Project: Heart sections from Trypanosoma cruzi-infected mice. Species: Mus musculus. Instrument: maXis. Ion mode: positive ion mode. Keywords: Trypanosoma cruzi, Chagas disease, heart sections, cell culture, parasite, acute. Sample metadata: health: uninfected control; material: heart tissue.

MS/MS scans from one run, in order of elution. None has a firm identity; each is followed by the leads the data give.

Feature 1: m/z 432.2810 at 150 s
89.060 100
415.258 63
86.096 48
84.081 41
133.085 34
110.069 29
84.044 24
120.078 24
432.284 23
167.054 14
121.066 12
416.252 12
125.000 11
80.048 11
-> Neutral losses: NH3 to 415.258. Fragments with one fitting formula: 89.060 C4H9O2+, 86.096 C5H12N+, 84.081 C5H10N+.

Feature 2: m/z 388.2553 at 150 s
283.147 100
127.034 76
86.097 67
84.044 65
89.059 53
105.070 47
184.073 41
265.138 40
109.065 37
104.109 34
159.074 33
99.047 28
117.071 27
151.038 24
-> Fragments with one fitting formula: 117.071 C9H9+, 105.070 C8H9+, 104.109 C5H14NO+, 89.059 C4H9O2+, 86.097 C5H12N+.

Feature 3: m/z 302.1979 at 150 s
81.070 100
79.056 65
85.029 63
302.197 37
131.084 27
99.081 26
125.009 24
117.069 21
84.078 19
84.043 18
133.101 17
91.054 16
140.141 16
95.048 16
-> Ion C15H28NO5+, likely [M+H]+ of C15H27NO5; structure open. A better scan would help confirm this. Estimated probability 0.71.
Fragment ions: 302.197: precursor | 133.101: C10H13+ | 131.084: C10H11+ | 117.069: C9H9+ | 99.081: C6H11O+ | 95.048: C6H7O+ | 91.054: C7H7+ | 85.029: C4H5O2+ | 84.043: C4H6NO+ | 81.070: C6H9+ | 79.056: C6H7+

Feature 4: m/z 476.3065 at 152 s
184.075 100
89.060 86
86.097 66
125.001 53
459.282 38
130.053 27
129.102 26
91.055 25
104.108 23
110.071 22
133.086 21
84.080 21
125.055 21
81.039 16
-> Neutral losses: NH3 to 459.282. Fragments with one fitting formula: 104.108 C5H14NO+, 91.055 C7H7+, 89.060 C4H9O2+, 86.097 C5H12N+, 84.080 C5H10N+. Ranked ion formulas (unconfirmed): C24H43N3NaO5+, score 0.10.

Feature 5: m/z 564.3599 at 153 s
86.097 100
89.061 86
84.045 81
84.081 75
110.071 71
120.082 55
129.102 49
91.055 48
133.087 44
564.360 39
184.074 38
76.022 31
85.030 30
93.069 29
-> Fragments with one fitting formula: 91.055 C7H7+, 89.061 C4H9O2+, 86.097 C5H12N+, 84.081 C5H10N+, 84.045 C4H6NO+.

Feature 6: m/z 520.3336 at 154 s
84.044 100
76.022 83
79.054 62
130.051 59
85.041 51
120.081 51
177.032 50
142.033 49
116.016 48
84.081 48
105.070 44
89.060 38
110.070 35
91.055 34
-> Ion formula probably C22H50NO12+. A better scan would help confirm this. Estimated probability 0.76.
Fragment ions: 105.070: C8H9+ | 91.055: C7H7+ | 89.060: C4H9O2+ | 79.054: C6H7+

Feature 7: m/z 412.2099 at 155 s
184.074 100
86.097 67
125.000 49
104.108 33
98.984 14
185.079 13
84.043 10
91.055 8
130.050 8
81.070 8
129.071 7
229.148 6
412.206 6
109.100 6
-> A weak lead: LPC 9:1;O, C17H34NO8P, [M+H]+. Estimated probability 0.86.
Fragment ions: 412.206: precursor | 130.050: C5H8NO3+ | 129.071: C10H9+ | 125.000: C2H6O4P+ | 104.108: C5H14NO+ | 98.984: H4O4P+ | 91.055: C7H7+ | 86.097: C5H12N+ | 84.043: C4H6NO+ | 81.070: C6H9+

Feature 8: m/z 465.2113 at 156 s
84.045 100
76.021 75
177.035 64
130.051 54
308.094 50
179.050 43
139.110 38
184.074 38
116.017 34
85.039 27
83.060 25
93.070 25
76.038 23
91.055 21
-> Fragments with one fitting formula: 85.039 C3H5N2O+, 84.045 C4H6NO+.

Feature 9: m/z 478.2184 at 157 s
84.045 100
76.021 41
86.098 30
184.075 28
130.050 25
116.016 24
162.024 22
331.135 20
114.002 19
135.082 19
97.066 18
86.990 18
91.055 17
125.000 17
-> Ion formula probably C19H38NNaO9P+. Another ion of the same compound would help confirm this. Estimated probability 0.67.
Fragment ions: 135.082: C9H11O+ | 130.050: C5H8NO3+ | 97.066: C6H9O+ | 91.055: C7H7+ | 84.045: C4H6NO+

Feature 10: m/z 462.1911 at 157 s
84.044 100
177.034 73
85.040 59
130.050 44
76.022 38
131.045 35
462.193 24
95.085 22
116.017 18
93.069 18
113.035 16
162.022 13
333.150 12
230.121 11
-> Ion C19H32N3O8S+, likely [M+H]+ of C19H31N3O8S; structure open. Estimated probability 0.83.
Fragment ions: 462.193: precursor | 333.150: C14H25N2O5S+ | 230.121: C11H20NO2S+ | 162.022: C5H8NO3S+ | 131.045: C4H7N2O3+ | 130.050: C5H8NO3+ | 116.017: C4H6NOS+ | 113.035: C4H5N2O2+ | 95.085: C7H11+ | 93.069: C7H9+ | 85.040: C3H5N2O+ | 84.044: C4H6NO+ | 76.022: C2H6NS+
Structure candidates for C19H31N3O8S [M+H]+, most likely first: 8% CCCCCC1OC(=O)CC1SCC(NC(=O)CCC(N)C(=O)O)C(=O)NCC(=O)O (in silico) | 3% CCCCC=CC(CC(=O)O)SCC(NC(=O)CCC(N)C(=O)O)C(=O)NCC(=O)O (in silico) | 89% something else

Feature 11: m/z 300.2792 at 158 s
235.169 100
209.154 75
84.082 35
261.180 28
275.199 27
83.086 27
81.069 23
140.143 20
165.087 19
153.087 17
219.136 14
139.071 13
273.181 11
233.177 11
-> Fragments with one fitting formula: 84.082 C5H10N+, 83.086 C6H11+.

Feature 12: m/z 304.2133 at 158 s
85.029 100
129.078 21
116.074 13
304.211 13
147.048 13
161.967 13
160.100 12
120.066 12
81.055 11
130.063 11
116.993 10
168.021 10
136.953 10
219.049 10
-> Composition C15H30NO5+; not identified further. Likely class: Fatty Acyls. A better scan would help confirm this. Estimated probability 0.91.
Fragment ions: 304.211: precursor | 120.066: C4H10NO3+ | 85.029: C4H5O2+

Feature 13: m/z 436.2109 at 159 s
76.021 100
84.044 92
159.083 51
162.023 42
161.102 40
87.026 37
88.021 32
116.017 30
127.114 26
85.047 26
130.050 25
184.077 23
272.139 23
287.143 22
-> Ion C18H34N3O7S+, likely [M+H]+ of C18H33N3O7S; structure open. Estimated probability 0.84.
Fragment ions: 287.143: C13H23N2O3S+ | 272.139: C15H18N3O2+ | 162.023: C5H8NO3S+ | 159.083: C8H15OS+ | 130.050: C5H8NO3+ | 116.017: C4H6NOS+ | 88.021: C3H6NS+ | 87.026: C4H7S+ | 84.044: C4H6NO+ | 76.021: C2H6NS+
Structure candidates for C18H33N3O7S [M+H]+, most likely first: 6% NC(CCC(=O)NC(CSCCCCCCCCO)C(=O)NCC(=O)O)C(=O)O (in silico) | 5% CCCCCC(CCO)SCC(NC(=O)CCC(N)C(=O)O)C(=O)NCC(=O)O (in silico) | 3% Glutamyl-S-(C8H17O)-cysteinylglycine, CCCCCCCC(O)SCC(NC(=O)CCC(N)C(=O)O)C(=O)NCC(=O)O | 86% something else

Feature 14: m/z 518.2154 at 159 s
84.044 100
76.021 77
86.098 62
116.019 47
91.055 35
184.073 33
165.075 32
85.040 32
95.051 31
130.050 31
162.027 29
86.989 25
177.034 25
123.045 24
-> Fragments with one fitting formula: 130.050 C5H8NO3+, 95.051 C6H7O+, 91.055 C7H7+, 85.040 C3H5N2O+.

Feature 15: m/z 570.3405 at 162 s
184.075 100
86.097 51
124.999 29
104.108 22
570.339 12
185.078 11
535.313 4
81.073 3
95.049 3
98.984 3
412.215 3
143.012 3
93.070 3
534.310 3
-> Fragments with one fitting formula: 104.108 C5H14NO+, 86.097 C5H12N+.

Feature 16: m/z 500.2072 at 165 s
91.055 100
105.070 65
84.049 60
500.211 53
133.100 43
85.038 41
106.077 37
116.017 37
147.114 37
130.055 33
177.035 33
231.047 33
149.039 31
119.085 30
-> Fragments with one fitting formula: 91.055 C7H7+.

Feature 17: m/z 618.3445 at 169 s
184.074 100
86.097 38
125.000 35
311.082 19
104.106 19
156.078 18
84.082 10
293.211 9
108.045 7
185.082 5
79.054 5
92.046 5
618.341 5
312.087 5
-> A weak lead: PC 22:4;O2, C30H52NO10P, [M+H]+. Estimated probability 0.62.
Fragment ions: 618.341: precursor | 311.082: C18H16O3P+ | 293.211: C18H29O3+ | 185.082: C9H13O4+ | 184.074: C5H15NO4P+ | 156.078: C4H15NO3P+ | 125.000: C2H6O4P+ | 108.045: C6H6NO+ | 104.106: C5H14NO+ | 86.097: C5H12N+ | 84.082: C5H10N+ | 79.054: C6H7+

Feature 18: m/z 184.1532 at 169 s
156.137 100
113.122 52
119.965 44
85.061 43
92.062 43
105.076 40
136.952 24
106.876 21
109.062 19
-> Reads as inorganic or metal-containing ion. A better scan would help confirm this. Estimated probability 0.77.

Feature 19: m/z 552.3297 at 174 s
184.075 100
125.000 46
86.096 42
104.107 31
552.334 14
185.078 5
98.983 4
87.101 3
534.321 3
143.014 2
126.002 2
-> A weak lead: PC 18:1;O, C26H50NO9P, [M+H]+. Estimated probability 0.75.
Fragment ions: 552.334: precursor | 125.000: C2H6O4P+ | 104.107: C5H14NO+ | 98.983: H4O4P+ | 86.096: C5H12N+

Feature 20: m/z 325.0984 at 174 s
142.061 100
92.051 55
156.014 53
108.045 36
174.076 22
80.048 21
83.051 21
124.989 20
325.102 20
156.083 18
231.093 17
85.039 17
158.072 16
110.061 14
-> Ion C13H17N4O4S+, likely [M+H]+ of C13H16N4O4S; structure open. A better scan would help confirm this. Estimated probability 0.90.
Fragment ions: 174.076: C7H12NO4+ | 158.072: C9H8N3+ | 156.083: C8H14NS+ | 142.061: C5H8N3O2+ | 124.989: C2H5O4S+ | 110.061: C6H8NO+ | 108.045: C6H6NO+ | 92.051: C6H6N+ | 85.039: C3H5N2O+ | 83.051: C5H7O+ | 80.048: C5H6N+

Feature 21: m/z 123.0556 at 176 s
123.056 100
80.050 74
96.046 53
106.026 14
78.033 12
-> [M+H]+ of C6H6N2O, probably Nicotinamide, NC(=O)c1cccnc1. Estimated probability 0.89.
Fragment ions: 123.056: precursor | 96.046: C5H6NO+ (loss of HCN) | 80.050: C5H6N+ (loss of HNCO) | 78.033: C5H4N+ (loss of CH3NO)
Structure candidates for C6H6N2O [M+H]+, most likely first: 89% Nicotinamide, NC(=O)c1cccnc1 | 11% something else

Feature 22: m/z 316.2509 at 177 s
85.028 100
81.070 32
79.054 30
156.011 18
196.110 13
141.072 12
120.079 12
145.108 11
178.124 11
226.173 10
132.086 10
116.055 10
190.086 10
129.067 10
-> Ion formula probably C17H34NO4+. A better scan would help confirm this. Estimated probability 0.81.
Fragment ions: 141.072: C11H9+ | 85.028: C4H5O2+ | 81.070: C6H9+ | 79.054: C6H7+

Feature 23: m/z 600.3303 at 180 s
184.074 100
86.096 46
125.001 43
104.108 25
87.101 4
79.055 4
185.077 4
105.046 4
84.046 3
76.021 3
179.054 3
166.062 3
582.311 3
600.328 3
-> Ion C30H51NO9P+, likely [M+H]+ of C30H50NO9P; structure open. Estimated probability 0.70.
Fragment ions: 600.328: precursor | 184.074: C5H15NO4P+ | 125.001: C2H6O4P+ | 104.108: C5H14NO+ | 86.096: C5H12N+

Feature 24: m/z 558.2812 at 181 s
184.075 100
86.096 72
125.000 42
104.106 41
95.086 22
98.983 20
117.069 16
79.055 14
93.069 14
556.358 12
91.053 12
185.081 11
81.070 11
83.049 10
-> Fragments with one fitting formula: 104.106 C5H14NO+, 95.086 C7H11+, 86.096 C5H12N+, 79.055 C6H7+.

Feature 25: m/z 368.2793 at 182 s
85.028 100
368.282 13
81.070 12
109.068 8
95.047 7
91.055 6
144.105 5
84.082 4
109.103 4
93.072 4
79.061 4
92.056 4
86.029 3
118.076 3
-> Composition C21H38NO4+; not identified further. A better scan would help confirm this. Estimated probability 0.95.
Fragment ions: 368.282: precursor | 91.055: C7H7+ | 85.028: C4H5O2+ | 84.082: C5H10N+ | 81.070: C6H9+

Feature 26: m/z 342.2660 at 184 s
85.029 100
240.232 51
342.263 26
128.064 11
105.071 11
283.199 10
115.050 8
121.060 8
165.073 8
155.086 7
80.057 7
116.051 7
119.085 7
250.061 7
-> Composition C19H36NO4+; not identified further. A better scan would help confirm this. Estimated probability 0.92.
Fragment ions: 342.263: precursor | 240.232: C15H30NO+ | 155.086: C12H11+ | 119.085: C9H11+ | 116.051: C8H6N+ | 105.071: C8H9+ | 85.029: C4H5O2+

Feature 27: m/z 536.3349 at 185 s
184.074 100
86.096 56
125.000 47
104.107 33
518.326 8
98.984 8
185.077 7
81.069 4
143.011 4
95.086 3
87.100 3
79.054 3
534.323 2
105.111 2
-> Ion C26H51NO8P+, likely [M+H]+ of C26H50NO8P; structure open. Estimated probability 0.99.
Fragment ions: 518.326: C26H49NO7P+ (loss of H2O) | 143.011: C2H8O5P+ | 125.000: C2H6O4P+ | 104.107: C5H14NO+ | 98.984: H4O4P+ | 86.096: C5H12N+ | 81.069: C6H9+

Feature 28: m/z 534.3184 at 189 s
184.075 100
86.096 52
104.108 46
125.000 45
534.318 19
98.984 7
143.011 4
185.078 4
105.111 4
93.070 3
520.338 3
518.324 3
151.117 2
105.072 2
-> Likely the lipid PC 18:2 (C26H48NO8P, [M+H]+). Estimated probability 0.70.
Fragment ions: 534.318: precursor | 143.011: C2H8O5P+ | 125.000: C2H6O4P+ | 104.108: C5H14NO+ | 98.984: H4O4P+ | 86.096: C5H12N+

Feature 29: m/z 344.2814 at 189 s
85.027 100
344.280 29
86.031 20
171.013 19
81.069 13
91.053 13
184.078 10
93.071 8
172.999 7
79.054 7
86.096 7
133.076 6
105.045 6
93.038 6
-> Ion formula probably C19H38NO4+. Likely class: Fatty Acyls. Estimated probability 0.84.
Fragment ions: 344.280: precursor | 93.071: C7H9+ | 91.053: C7H7+ | 86.096: C5H12N+ | 85.027: C4H5O2+ | 81.069: C6H9+ | 79.054: C6H7+
